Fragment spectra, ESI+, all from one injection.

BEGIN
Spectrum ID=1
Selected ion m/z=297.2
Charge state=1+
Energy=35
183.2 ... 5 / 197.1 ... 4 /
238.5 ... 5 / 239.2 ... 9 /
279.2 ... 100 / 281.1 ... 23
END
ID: Best ion formula, uncertain: C18H33O3+. This scan alone may not settle the call. It comes off at 4945 s.

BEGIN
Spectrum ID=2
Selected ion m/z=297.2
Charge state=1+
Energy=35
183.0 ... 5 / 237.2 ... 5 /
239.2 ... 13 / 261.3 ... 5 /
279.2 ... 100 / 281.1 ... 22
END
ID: Best ion formula, uncertain: C18H33O3+. This scan alone may not settle the call. It comes off at 4946 s.

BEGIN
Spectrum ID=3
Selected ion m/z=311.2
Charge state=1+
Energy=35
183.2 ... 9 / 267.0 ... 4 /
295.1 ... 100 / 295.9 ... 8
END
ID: Best ion formula, uncertain: C18H31O4+. This spectrum alone may not be enough to confirm it. It comes off at 4947 s.

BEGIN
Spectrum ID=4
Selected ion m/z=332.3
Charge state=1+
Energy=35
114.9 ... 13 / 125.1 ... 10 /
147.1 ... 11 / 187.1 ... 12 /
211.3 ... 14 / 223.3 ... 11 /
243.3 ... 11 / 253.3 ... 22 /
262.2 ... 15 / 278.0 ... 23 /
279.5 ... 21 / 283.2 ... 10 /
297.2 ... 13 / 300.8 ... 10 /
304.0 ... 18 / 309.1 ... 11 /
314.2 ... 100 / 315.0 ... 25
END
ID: Best ion formula, uncertain: C18H38NO4+. This spectrum alone may not be enough to confirm it. It comes off at 4948 s.

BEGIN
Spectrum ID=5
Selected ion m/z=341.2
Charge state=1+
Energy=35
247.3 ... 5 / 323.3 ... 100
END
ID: Best ion formula, uncertain: C23H33O2+. This spectrum alone may not be enough to confirm it. It comes off at 4952 s.

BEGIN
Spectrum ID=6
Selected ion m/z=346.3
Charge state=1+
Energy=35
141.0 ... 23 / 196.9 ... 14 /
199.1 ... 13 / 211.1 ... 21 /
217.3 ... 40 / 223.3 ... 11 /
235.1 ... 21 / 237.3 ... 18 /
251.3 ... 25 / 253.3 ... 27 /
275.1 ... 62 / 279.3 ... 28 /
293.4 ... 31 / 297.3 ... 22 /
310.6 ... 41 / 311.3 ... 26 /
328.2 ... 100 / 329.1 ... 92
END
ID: Best ion formula, uncertain: C18H36NO5+. This spectrum alone may not be enough to confirm it. It comes off at 4952 s.

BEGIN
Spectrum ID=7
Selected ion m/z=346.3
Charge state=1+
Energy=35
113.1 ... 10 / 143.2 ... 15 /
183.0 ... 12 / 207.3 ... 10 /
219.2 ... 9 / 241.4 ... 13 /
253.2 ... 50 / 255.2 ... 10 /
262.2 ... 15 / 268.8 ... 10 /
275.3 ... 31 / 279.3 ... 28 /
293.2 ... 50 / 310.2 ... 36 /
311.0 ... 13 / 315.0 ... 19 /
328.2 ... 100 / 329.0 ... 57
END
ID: Best ion formula, uncertain: C18H36NO5+. This spectrum alone may not be enough to confirm it. It comes off at 4954 s.

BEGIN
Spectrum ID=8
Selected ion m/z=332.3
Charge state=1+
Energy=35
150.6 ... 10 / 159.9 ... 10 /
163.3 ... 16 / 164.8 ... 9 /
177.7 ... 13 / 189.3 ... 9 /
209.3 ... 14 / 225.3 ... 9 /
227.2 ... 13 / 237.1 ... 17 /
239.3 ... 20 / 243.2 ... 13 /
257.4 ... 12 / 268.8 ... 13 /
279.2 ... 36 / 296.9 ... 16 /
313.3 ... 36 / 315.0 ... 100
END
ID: Best ion formula, uncertain: C18H38NO4+. This spectrum alone may not be enough to confirm it. It comes off at 4955 s.

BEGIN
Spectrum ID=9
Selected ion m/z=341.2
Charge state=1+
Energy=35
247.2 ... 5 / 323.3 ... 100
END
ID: Best ion formula, uncertain: C23H33O2+. This spectrum alone may not be enough to confirm it. It comes off at 4956 s.

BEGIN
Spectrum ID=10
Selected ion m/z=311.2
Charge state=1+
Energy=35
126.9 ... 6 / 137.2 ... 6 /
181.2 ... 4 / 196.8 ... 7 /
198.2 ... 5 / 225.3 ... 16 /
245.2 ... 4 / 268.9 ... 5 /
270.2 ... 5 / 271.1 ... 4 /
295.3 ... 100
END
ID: Best ion formula, uncertain: C18H31O4+. This spectrum alone may not be enough to confirm it. It comes off at 4958 s.

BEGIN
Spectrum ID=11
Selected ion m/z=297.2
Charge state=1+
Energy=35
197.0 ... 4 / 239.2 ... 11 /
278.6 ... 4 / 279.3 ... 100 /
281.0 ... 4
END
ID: Best ion formula, uncertain: C18H33O3+. This spectrum alone may not be enough to confirm it. It comes off at 4970 s.

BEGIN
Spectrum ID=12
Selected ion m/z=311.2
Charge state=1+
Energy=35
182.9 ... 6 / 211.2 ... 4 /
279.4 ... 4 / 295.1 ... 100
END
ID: Best ion formula, uncertain: C18H31O4+. This spectrum alone may not be enough to confirm it. It comes off at 4971 s.

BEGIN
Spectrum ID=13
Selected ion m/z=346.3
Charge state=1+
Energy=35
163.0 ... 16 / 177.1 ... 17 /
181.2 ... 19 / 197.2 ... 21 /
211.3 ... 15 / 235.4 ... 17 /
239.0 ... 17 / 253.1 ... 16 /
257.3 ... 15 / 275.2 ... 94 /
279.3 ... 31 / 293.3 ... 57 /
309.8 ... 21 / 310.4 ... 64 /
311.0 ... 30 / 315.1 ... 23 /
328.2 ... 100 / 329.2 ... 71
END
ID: Best ion formula, uncertain: C18H36NO5+. This spectrum alone may not be enough to confirm it. It comes off at 4976 s.

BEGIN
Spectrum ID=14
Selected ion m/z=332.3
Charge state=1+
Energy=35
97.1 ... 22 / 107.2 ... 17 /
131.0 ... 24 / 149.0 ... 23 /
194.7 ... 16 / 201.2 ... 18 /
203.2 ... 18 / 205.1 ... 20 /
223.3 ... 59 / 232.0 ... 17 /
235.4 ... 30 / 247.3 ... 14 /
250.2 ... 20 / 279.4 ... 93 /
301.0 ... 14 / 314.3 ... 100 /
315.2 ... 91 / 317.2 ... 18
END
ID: Best ion formula, uncertain: C18H38NO4+. This spectrum alone may not be enough to confirm it. It comes off at 4977 s.

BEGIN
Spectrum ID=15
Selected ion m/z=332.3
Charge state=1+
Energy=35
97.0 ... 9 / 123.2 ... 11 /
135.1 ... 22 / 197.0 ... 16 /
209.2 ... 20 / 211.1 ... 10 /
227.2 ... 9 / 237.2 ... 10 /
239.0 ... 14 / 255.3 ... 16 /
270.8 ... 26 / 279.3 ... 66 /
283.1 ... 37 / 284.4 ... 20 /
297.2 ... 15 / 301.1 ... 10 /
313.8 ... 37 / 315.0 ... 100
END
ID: Best ion formula, uncertain: C18H38NO4+. This spectrum alone may not be enough to confirm it. It comes off at 4979 s.

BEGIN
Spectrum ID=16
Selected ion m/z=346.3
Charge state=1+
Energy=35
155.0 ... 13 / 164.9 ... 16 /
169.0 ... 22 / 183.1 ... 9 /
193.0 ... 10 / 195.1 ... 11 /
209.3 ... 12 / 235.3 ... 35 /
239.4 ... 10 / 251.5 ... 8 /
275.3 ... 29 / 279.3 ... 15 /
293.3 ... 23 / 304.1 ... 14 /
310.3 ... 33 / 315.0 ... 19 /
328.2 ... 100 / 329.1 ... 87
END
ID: Best ion formula, uncertain: C18H36NO5+. This spectrum alone may not be enough to confirm it. It comes off at 4980 s.

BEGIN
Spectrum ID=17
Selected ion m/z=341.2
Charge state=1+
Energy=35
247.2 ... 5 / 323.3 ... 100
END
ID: Best ion formula, uncertain: C23H33O2+. This spectrum alone may not be enough to confirm it. It comes off at 4981 s.

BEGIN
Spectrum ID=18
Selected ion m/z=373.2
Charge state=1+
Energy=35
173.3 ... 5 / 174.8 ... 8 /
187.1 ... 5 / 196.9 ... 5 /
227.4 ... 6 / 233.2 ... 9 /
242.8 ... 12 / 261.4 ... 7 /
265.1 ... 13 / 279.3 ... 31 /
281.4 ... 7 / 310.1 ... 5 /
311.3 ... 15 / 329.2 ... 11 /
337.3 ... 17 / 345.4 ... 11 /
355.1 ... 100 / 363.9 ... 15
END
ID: Best ion formula, uncertain: C23H33O4+. This spectrum alone may not be enough to confirm it. It comes off at 4986 s.

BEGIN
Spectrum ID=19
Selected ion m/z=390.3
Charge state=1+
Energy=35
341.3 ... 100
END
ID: Best ion formula, uncertain: C24H40NO3+. This scan alone may not settle the call. It comes off at 4988 s.

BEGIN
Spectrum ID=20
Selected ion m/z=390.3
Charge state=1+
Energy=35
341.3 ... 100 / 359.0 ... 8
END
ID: Best ion formula, uncertain: C24H40NO3+. This scan alone may not settle the call. It comes off at 4989 s.

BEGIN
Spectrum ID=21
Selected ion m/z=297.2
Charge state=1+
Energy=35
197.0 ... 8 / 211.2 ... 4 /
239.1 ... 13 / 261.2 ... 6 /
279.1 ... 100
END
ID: Composition C18H33O3+; not identified further. This scan alone may not settle the call. It comes off at 4994 s.

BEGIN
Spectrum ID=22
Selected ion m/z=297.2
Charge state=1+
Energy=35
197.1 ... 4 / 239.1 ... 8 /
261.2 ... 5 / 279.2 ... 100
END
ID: Composition C18H33O3+; not identified further. This scan alone may not settle the call. It comes off at 4996 s.

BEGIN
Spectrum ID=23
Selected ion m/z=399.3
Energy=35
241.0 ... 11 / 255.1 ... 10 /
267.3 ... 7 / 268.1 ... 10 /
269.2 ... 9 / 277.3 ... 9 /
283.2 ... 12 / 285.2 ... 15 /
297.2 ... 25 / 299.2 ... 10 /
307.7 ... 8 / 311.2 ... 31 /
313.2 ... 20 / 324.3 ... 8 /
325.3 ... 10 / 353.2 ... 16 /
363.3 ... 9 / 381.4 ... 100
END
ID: Best ion formula, uncertain: C18H40O7P+. This spectrum alone may not be enough to confirm it. It comes off at 4998 s.

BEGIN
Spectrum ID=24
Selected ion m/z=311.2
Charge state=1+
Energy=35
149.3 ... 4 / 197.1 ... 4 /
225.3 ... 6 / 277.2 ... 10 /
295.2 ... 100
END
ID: Best ion formula, uncertain: C18H31O4+. This spectrum alone may not be enough to confirm it. It comes off at 5001 s.

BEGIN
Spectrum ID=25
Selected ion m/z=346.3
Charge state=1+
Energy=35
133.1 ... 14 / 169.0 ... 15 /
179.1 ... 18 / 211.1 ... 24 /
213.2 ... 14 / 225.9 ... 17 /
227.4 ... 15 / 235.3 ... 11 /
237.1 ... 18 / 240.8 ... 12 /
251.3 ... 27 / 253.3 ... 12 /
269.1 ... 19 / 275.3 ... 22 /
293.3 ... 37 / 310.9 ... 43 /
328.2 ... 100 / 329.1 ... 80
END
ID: Best ion formula, uncertain: C18H36NO5+. This spectrum alone may not be enough to confirm it. It comes off at 5002 s.

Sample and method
Mass spectrometer: LTQ-FT (Thermo Fisher Scientific)
Sample metadata: blank injection
Study: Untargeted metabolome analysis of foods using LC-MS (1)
